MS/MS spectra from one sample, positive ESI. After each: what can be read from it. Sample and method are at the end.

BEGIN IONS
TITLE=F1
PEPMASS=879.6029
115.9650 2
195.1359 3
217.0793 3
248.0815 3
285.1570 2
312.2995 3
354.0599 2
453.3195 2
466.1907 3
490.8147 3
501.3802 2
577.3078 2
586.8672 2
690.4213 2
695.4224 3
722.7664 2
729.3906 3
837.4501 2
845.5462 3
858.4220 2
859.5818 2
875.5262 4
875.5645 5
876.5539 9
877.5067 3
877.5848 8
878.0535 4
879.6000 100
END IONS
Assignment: Ion formula probably C44H88NaO15+. This ion alone may not settle the call. RT 7.8 min.

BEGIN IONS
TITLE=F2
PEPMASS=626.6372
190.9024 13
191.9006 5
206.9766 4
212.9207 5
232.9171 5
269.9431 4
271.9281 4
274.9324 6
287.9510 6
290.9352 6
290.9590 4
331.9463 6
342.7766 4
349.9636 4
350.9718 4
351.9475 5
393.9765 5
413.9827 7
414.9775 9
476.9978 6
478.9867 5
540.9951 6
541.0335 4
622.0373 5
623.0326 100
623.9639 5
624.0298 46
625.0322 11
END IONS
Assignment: Likely inorganic or metal-containing ion. RT 9.0 min.

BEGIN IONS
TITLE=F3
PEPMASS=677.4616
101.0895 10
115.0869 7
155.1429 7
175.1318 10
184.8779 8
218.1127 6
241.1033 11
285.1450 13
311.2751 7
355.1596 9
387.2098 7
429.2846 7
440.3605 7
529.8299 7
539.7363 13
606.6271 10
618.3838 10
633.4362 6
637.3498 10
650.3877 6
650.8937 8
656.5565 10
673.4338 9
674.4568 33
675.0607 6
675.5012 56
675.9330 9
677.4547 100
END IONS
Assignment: By mass alone: 155.1429 C10H19O+, 115.0869 C5H11N2O+. RT 7.8 min.

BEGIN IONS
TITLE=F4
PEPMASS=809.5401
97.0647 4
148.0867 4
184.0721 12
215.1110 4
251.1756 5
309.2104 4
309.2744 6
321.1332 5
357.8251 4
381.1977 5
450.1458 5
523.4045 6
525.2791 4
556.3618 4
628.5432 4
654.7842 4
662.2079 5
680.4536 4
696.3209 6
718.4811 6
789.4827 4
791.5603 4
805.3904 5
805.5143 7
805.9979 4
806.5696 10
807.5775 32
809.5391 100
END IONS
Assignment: By mass alone: 148.0867 C8H10N3+, 97.0647 C6H9O+. RT 7.8 min.

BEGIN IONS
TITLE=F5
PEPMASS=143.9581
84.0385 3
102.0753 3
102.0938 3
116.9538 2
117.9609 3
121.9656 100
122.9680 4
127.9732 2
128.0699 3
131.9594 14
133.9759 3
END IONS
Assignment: Likely inorganic or metal-containing ion. This scan alone may not settle the call. RT 9.7 min.

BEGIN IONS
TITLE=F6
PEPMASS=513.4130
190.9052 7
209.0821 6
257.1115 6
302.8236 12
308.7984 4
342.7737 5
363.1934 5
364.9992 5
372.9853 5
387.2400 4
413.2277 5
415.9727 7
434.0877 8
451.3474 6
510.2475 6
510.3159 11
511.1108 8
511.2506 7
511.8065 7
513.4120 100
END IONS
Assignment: Ion formula probably C28H58NaO6+. This ion alone may not settle the call. RT 8.4 min.
